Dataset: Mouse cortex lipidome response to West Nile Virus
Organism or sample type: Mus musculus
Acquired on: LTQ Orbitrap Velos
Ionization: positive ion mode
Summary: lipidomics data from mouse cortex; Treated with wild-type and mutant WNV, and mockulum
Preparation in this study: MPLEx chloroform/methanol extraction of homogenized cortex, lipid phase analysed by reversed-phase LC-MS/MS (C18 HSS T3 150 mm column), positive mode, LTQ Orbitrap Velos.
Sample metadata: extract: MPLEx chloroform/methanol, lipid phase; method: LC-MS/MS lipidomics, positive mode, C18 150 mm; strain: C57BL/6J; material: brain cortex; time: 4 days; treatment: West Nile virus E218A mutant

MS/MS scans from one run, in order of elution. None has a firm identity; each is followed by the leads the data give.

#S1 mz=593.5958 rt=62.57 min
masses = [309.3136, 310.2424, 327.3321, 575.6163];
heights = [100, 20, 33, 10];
label = ["C21H41O+", "", "", ""]
-> Likely formula C38H76N2O2 ([M+H]+, ion C38H77N2O2+). Confidence 0.75.
Ranked candidates for C38H76N2O2 [M+H]+: CCCCCCCCCCCCCCCCCC(=O)NCCNC(=O)CCCCCCCCCCCCCCCCC, p=47%; CC(C)CCCCCCCCCCCCCCC(=O)NCCNC(=O)CCCCCCCCCCCCCCC(C)C, p=5%; other, p=48%

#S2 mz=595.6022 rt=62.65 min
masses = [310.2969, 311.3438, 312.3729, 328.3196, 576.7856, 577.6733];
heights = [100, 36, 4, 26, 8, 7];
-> Ion formula probably C38H77N2O2+. What was isolated is the M+2 isotope of that ion. Confidence 0.59.

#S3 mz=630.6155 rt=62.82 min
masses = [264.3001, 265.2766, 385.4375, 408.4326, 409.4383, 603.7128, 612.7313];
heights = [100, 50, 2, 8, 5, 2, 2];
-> Ion formula probably C42H80NO2+. This scan alone may not settle the call.

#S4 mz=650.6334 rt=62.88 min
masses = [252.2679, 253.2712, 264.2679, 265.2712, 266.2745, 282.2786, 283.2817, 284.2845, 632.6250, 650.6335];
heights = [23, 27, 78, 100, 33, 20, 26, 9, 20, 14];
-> The ion is C42H82NO3+. What was isolated is the M+2 isotope of that ion.

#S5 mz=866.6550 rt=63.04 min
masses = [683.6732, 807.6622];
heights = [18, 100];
label = ["", "C47H93NaO6P+ (CHNO2 lost)"]
-> Likely the lipid PC 40:1 (C48H94NO8P, [M+Na]+). This scan alone may not settle the call. Confidence 0.74.

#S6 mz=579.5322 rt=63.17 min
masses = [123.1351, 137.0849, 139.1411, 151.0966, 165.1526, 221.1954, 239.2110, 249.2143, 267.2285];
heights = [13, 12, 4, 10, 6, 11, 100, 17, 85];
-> The ion is C37H71O4+. This scan alone may not settle the call.

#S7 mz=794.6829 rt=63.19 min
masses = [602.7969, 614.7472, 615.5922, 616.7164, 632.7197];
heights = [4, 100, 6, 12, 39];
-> The ion is C48H92NO7+. This scan alone may not settle the call. Some main peaks are unassigned, so the spectrum may be mixed.

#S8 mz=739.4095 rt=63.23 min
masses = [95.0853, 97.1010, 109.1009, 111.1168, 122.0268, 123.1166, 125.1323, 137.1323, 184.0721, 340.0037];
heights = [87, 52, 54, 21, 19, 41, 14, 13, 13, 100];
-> By mass alone: 137.1323 C10H17+, 125.1323 C9H17+, 123.1166 C9H15+, 111.1168 C8H15+, 109.1009 C8H13+, 97.1010 C7H13+, 95.0853 C7H11+. No confident formula. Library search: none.

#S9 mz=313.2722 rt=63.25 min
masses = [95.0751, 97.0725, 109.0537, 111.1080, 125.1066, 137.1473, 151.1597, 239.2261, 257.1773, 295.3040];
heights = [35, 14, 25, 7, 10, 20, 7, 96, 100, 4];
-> The ion is C19H37O3+. This scan alone may not settle the call. Some main peaks are unassigned, so the spectrum may be mixed.

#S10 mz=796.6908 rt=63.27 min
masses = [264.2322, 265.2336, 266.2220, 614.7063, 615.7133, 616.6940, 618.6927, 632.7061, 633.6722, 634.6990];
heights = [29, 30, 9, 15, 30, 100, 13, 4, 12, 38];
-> Ion formula probably C48H92NO7+. What was isolated is the M+2 isotope of that ion.

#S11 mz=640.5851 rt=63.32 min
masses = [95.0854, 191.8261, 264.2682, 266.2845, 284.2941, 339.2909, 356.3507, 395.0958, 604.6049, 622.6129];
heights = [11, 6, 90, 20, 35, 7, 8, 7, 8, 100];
label = ["C7H11+", "", "C18H34N+", "C18H36N+", "C18H38NO+", "", "C22H46NO2+", "", "", ""]
-> Ion formula probably C39H78NO5+. Likely class: Sphingolipids. Confidence 0.81.

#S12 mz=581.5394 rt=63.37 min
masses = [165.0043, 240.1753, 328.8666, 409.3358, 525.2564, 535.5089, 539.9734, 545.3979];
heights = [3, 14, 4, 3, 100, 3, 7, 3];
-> Ion formula probably C37H71O4+. What was isolated is the M+2 isotope of that ion.

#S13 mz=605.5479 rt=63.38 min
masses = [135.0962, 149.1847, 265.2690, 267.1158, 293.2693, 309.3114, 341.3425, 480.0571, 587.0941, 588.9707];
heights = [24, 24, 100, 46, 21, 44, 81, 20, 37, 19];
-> The ion is C39H73O4+. This scan alone may not settle the call.

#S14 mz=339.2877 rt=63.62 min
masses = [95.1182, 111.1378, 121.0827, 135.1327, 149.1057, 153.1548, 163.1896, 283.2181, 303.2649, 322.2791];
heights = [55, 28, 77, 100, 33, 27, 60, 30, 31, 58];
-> The ion is C21H39O3+. This scan alone may not settle the call.

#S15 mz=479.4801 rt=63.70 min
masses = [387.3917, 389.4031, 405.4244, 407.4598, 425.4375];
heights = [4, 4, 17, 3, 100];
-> Ion formula probably C32H63O2+. This scan alone may not settle the call.

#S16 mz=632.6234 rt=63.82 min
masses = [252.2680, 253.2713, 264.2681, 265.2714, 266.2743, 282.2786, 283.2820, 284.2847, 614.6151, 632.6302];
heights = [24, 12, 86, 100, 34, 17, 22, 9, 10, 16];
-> Ion formula probably C42H80NO2+. What was isolated is the M+2 isotope of that ion.

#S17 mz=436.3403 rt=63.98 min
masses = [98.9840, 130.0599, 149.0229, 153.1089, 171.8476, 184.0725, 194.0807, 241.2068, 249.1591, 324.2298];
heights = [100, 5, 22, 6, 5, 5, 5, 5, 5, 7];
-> Ion formula probably C26H46NO4+. This scan alone may not settle the call. Some main peaks are unassigned, so the spectrum may be mixed.

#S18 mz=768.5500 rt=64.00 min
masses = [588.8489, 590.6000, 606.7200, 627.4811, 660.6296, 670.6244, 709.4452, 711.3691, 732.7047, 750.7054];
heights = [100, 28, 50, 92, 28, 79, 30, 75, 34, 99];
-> Ion formula probably C43H79NO8P+.

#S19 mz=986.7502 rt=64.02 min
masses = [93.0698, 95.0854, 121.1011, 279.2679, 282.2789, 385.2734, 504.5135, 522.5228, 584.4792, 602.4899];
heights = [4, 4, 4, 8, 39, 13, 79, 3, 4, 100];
label = ["", "C7H11+", "C9H13+", "C19H35O+", "C18H36NO+", "C25H37O3+", "C34H66NO+", "", "C34H67NO4P+", ""]
-> Ion formula probably C59H105NO8P+. Confidence 0.59.
Ranked candidates for C59H104NO8P [M+H]+: CCC=CCC=CCC=CCC=CCC=CCC=CCCC(=O)OC(COC=CCCCCCCCCCCCCCC)COP(=O)(O)OCCNC(=O)CCCCCCCCCCCCCCC, p=41%; other, p=59%

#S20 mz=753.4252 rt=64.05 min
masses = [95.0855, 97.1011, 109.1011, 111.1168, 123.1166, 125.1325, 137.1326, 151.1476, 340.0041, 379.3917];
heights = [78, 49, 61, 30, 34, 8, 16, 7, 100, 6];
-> By mass alone: 151.1476 C11H19+, 137.1326 C10H17+, 125.1325 C9H17+, 123.1166 C9H15+, 111.1168 C8H15+, 109.1011 C8H13+, 97.1011 C7H13+, 95.0855 C7H11+. No confident formula. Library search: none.

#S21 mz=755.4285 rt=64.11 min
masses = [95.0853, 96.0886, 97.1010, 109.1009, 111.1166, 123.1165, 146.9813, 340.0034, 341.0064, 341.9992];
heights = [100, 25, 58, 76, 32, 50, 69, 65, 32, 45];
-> By mass alone: 123.1165 C9H15+, 111.1166 C8H15+, 109.1009 C8H13+, 97.1010 C7H13+, 95.0853 C7H11+. No confident formula. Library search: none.

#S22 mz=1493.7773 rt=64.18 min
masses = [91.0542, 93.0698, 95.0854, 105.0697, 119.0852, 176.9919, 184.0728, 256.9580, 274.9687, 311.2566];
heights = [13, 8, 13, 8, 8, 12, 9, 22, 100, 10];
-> By mass alone: 119.0852 C9H11+, 105.0697 C8H9+, 95.0854 C7H11+, 93.0698 C7H9+, 91.0542 C7H7+. No confident formula. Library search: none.

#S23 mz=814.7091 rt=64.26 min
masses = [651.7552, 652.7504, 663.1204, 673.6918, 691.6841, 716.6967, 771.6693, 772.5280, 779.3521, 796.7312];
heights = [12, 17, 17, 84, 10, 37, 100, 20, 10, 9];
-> Ion formula probably C48H96NO8+. This scan alone may not settle the call.

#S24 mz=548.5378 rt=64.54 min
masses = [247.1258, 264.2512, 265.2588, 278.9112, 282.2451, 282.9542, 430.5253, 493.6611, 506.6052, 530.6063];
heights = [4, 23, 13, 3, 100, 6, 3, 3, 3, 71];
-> Ion formula probably C36H70NO2+. This scan alone may not settle the call.

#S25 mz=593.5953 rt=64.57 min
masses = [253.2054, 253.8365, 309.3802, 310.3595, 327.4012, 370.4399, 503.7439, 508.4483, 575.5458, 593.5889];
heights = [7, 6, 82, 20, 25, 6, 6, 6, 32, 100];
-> The ion is C38H77N2O2+. This scan alone may not settle the call.

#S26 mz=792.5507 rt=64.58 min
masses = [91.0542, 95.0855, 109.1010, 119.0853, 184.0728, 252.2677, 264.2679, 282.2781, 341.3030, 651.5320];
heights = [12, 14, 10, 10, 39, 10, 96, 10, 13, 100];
label = ["C7H7+", "C7H11+", "C8H13+", "C9H11+", "C5H15NO4P+", "C17H34N+", "C18H34N+", "C18H36NO+", "C21H41O3+", ""]
-> The ion is C45H79NO8P+. Likely class: Glycerophospholipids. Confidence 1.00.

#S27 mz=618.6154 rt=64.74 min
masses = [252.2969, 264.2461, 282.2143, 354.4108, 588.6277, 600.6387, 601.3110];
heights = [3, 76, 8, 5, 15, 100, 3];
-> Reads as inorganic or metal-containing ion. Confidence 0.80.

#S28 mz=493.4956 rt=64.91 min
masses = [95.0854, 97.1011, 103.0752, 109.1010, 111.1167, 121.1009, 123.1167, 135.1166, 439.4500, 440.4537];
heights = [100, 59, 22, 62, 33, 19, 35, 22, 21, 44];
label = ["C7H11+", "C7H13+", "C5H11O2+", "C8H13+", "C8H15+", "C9H13+", "C9H15+", "C10H15+", "C29H59O2+ (C4H6 lost)", ""]
-> Ion formula probably C33H65O2+. Another ion of the same compound would help confirm this. Confidence 0.54.

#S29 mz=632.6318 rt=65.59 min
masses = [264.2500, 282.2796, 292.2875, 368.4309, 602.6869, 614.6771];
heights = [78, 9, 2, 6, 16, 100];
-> The ion is C42H82NO2+. This scan alone may not settle the call. Some main peaks are unassigned, so the spectrum may be mixed.

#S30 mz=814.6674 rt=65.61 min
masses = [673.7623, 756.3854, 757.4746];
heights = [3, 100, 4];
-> Ion formula probably C54H88NO4+. This scan alone may not settle the call. Some main peaks are unassigned, so the spectrum may be mixed.

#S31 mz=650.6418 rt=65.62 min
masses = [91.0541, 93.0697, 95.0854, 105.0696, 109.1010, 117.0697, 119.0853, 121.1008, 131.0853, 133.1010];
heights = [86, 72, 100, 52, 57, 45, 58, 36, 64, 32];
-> Formula candidates: C42H84NO3+, score 0.85. Top candidate: [M+H]+ of C42H83NO3. Under C42H84NO3+: fragment formulas: 133.1010 C10H13+, 131.0853 C10H11+, 121.1008 C9H13+, 119.0853 C9H11+, 117.0697 C9H9+, 109.1010 C8H13+, 105.0696 C8H9+, 95.0854 C7H11+, 93.0697 C7H9+, 91.0541 C7H7+. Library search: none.

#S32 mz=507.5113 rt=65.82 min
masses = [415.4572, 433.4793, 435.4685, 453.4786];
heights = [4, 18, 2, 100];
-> Ion formula probably C34H67O2+. This scan alone may not settle the call.

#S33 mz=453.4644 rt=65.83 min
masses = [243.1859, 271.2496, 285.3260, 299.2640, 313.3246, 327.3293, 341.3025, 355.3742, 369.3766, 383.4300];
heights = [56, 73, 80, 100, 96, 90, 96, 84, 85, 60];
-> Ion formula probably C30H61O2+. Some main peaks are unassigned, so the spectrum may be mixed.

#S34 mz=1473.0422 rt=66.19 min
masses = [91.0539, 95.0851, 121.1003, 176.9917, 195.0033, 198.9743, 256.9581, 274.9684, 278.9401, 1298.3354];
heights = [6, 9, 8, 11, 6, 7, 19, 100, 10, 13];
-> By mass alone: 121.1003 C9H13+, 95.0851 C7H11+, 91.0539 C7H7+. No confident formula. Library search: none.
